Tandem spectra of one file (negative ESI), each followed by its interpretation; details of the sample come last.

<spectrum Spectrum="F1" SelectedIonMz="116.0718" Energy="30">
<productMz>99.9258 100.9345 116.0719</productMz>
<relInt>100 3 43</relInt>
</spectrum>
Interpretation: Best ion formula, uncertain: C5H10NO2-. Much of the strong signal is not assigned to this ion. It comes off at 391 s.

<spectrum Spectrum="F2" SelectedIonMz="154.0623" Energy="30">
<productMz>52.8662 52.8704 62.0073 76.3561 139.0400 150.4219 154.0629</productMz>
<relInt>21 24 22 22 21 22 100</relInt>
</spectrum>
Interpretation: Composition C6H8N3O2-; not identified further. A better scan would help confirm this. It comes off at 373 s.

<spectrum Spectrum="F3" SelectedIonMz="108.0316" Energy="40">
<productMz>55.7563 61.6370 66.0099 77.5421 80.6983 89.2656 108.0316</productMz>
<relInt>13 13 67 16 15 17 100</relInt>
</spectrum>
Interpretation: Composition C3H2N5-; not identified further. Possibly formed in the source. It comes off at 374 s.

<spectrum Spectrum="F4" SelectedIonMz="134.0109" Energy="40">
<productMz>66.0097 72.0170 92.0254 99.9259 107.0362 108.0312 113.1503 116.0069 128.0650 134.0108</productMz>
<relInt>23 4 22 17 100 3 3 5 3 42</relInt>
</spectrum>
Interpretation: No formula scored well. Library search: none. The spectrum may be mixed. It comes off at 378 s.

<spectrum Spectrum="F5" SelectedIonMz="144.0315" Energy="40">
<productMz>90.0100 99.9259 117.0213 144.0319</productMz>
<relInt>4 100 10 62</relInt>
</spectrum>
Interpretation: Best ion formula, uncertain: C6H2N5-. Much of the strong signal is not assigned to this ion. The spectrum may be mixed. It comes off at 377 s.

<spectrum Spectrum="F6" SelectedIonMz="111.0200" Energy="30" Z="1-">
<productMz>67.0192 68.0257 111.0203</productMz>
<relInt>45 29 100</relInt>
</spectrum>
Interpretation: Best ion formula, uncertain: C4H3N2O2-. Possibly formed in the source. The spectrum may be mixed. It comes off at 379 s.

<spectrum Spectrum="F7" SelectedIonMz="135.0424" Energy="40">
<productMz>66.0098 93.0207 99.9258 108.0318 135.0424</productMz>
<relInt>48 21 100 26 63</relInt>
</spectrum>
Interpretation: C4H3N6-; most likely C4H4N6 as [M-H]-. No structure assigned. The spectrum may be mixed. It comes off at 370 s.

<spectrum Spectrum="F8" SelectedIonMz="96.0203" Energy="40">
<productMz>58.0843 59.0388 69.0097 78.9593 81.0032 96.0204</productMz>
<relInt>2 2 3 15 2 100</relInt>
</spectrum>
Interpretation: Mass differences fit HCN to 69.0097. Fragments with one fitting formula: 69.0097 C2HN2O-. No formula scored well. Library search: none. It comes off at 392 s.

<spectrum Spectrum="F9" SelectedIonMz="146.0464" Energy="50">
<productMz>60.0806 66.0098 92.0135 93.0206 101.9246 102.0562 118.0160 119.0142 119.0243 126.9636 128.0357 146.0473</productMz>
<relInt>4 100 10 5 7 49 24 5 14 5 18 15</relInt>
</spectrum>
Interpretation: Composition C5H8NO4-; not identified further. The spectrum may be mixed. It comes off at 370 s.

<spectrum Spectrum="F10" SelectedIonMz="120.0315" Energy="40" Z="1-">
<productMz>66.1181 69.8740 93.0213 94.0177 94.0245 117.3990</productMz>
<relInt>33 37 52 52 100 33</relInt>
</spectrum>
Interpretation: C4H2N5-; most likely C4H3N5 as [M-H]-. No structure assigned. Much of the strong signal is not assigned to this ion. It comes off at 371 s.

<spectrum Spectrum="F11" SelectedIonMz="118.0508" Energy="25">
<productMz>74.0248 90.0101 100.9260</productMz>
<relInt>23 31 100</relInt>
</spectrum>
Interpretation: Composition C4H8NO3-; not identified further. The spectrum may be mixed. It comes off at 372 s.

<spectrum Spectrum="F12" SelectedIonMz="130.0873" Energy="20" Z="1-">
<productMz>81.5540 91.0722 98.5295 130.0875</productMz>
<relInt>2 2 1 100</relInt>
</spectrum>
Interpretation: Composition C6H12NO2-; not identified further. A better scan would help confirm this. It comes off at 372 s.

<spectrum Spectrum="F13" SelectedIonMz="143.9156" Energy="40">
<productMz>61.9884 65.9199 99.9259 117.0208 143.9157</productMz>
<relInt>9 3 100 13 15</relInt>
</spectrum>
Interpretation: Reads as inorganic or metal-containing ion. Confidence 0.65. It comes off at 382 s.

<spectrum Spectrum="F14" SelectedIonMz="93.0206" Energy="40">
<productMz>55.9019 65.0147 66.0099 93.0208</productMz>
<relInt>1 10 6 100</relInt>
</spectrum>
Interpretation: C3HN4-; most likely C3H2N4 as [M-H]-. No structure assigned. It comes off at 375 s.

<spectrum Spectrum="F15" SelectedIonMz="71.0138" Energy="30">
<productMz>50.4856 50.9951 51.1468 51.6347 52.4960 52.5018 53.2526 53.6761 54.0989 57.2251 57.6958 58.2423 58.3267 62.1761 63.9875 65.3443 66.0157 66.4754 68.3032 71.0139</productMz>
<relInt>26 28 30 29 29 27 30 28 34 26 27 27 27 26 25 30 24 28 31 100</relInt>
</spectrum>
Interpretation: Best ion formula, uncertain: C3H3O2-. Much of the strong signal is not assigned to this ion. It comes off at 369 s.

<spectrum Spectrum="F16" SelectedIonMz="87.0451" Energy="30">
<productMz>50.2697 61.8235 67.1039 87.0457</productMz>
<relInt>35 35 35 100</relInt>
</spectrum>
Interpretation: Composition C4H7O2-; not identified further. Possibly formed in the source. Much of the strong signal is not assigned to this ion. It comes off at 390 s.

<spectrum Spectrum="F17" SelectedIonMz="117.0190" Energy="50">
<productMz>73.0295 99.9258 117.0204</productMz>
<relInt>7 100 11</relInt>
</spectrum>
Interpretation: Composition C4H5O4-; not identified further. The spectrum may be mixed. It comes off at 395 s.

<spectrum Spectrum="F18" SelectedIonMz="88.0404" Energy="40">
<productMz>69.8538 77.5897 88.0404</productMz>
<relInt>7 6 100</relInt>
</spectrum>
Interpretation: Best ion formula, uncertain: C3H6NO2-. Possibly formed in the source. It comes off at 379 s.

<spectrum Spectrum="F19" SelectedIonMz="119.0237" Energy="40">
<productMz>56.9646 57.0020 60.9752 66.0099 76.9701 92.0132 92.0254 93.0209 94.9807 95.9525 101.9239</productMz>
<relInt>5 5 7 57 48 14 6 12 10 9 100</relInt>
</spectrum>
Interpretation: No formula scored well. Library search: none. The spectrum may be mixed. It comes off at 370 s.

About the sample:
Acquired on: Thermo Orbitrap Exploris 120
This injection: run type: pooled QC; material: Colon; chromatography: HILIC; Atlantis Premier BEH Z-HILIC Column (2.1 × 100 mm, 1.7 μm)
Data set: Metabolic Flux Analysis of Glycolysis and the Pentose Phosphate Pathway Using U-¹³C-Glucose Stable Isotope Tracing in WT type and TIGAR-knockout HIEC-6 cells
